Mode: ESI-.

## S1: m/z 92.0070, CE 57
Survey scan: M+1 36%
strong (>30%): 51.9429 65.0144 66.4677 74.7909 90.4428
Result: Ion formula probably C2H3O4-. What was isolated is the M+1 isotope of that ion. Eluted at 4.9 min.

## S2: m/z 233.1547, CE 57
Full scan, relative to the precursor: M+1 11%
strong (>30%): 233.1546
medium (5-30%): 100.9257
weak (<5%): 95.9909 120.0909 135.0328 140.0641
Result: Ion formula probably C15H21O2-. Eluted at 5.0 min.

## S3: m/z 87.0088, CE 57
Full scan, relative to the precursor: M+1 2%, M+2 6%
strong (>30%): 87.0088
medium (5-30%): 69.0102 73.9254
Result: Composition C3H3O3-; not identified further. A better scan would help confirm this. Eluted at 5.1 min.

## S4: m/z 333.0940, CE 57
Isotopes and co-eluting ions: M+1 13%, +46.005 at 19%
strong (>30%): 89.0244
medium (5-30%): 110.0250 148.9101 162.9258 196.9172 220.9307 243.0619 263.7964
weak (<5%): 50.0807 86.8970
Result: Ion formula probably C12H17N2O9-. A better scan would help confirm this. Eluted at 5.0 min.
Peak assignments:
89.0244: C3H5O3-
110.0250: C5H4NO2-
243.0619: C9H11N2O6- (loss of C3H6O3)

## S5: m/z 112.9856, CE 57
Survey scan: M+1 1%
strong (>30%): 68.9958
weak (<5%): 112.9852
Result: Tentatively Trifluoroacetic acid, O=C(O)C(F)(F)F (C2HF3O2, [M-H]-). A better scan would help confirm this. Eluted at 4.9 min.
Candidates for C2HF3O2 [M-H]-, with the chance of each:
Trifluoroacetic acid, O=C(O)C(F)(F)F 0.54
2,2-difluoro-2-hydroxyacetyl fluoride, O=C(F)C(O)(F)F 0.08
difluoromethyl carbonofluoridate, O=C(F)OC(F)F 0.03
none of these 0.35
Peak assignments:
68.9958: CF3- (loss of CO2)
112.9852: C2F3O2- (precursor)

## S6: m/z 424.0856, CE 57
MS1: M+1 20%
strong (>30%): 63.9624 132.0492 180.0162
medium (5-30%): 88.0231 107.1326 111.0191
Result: Ranked ion formulas (unconfirmed): C23H19FNO2S2- (82% of fragment height); C14H22N3O8S2- (82% of fragment height). Eluted at 5.0 min.

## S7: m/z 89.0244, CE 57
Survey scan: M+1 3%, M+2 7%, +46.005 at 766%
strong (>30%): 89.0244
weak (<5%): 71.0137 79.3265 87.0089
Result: Likely formula C3H6O3 ([M-H]-, ion C3H5O3-). A better scan would help confirm this. Eluted at 4.9 min.
Candidates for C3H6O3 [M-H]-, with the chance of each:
prop-2-ene-1,1,2-triol, C=C(O)C(O)O 0.16
Lactic acid, CC(O)C(=O)O 0.09
1,1-dihydroxypropan-2-one, CC(=O)C(O)O 0.09
Dihydroxyacetone, O=C(CO)CO 0.07
Glyceraldehyde, O=CC(O)CO 0.07
none of these 0.52
Peak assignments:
71.0137: C3H3O2- (loss of H2O)
89.0244: C3H5O3- (precursor)

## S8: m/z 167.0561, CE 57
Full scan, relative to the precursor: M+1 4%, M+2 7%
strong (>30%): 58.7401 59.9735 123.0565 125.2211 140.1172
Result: Ion formula probably C5H11O6-. Much of the strong signal is not assigned to this ion. Eluted at 5.0 min.

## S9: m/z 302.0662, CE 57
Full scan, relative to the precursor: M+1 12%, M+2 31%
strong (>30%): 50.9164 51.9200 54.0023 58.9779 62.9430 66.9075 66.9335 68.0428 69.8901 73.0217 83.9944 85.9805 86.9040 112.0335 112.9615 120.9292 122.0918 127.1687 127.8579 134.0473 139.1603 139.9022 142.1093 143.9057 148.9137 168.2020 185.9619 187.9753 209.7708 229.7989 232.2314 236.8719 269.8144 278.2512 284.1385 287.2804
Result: Ion formula probably C10H13ClN5O4-. Another ion of the same compound would help confirm this. Much of the strong signal is not assigned to this ion. Eluted at 5.0 min.

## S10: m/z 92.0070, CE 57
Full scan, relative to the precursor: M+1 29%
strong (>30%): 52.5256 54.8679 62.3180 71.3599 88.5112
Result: Ion formula probably C2H3O4-. What was isolated is the M+1 isotope of that ion. Eluted at 5.0 min.

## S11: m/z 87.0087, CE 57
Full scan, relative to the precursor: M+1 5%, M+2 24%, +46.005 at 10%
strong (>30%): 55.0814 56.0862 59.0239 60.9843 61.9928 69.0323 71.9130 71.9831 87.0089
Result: Ion formula probably C3H3O3-. Much of the strong signal is not assigned to this ion. Eluted at 5.0 min.

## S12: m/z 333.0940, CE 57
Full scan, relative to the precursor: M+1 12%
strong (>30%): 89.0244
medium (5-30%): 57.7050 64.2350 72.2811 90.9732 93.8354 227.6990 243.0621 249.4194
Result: Ion formula probably C12H17N2O9-. Eluted at 5.0 min.
Peak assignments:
89.0244: C3H5O3-
243.0621: C9H11N2O6- (loss of C3H6O3)

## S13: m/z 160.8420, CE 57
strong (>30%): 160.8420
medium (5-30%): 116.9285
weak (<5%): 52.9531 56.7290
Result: Likely inorganic or metal-containing ion. A better scan would help confirm this. Eluted at 5.0 min.

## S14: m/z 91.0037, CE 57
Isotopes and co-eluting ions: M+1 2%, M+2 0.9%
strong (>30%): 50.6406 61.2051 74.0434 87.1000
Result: Ion formula probably C2H3O4-. A better scan would help confirm this. Much of the strong signal is not assigned to this ion. Eluted at 5.1 min.

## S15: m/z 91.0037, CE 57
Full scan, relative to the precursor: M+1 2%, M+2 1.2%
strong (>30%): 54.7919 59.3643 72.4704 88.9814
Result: Ion formula probably C2H3O4-. A better scan would help confirm this. Much of the strong signal is not assigned to this ion. Eluted at 5.0 min.

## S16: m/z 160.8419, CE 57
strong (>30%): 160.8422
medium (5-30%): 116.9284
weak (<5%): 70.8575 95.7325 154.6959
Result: Likely inorganic or metal-containing ion. A better scan would help confirm this. Eluted at 4.9 min.

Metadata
Sample origin: Homo sapiens; Rickettsia parkeri
Mass spectrometer: Thermo Q Exactive HF hybrid Orbitrap
Strain: A549
Treatment: Rickettsia parkeri infection
Material: A549 cells
Time: 4 days
Sample: genotype: Rickettsia parkeri & human
Title: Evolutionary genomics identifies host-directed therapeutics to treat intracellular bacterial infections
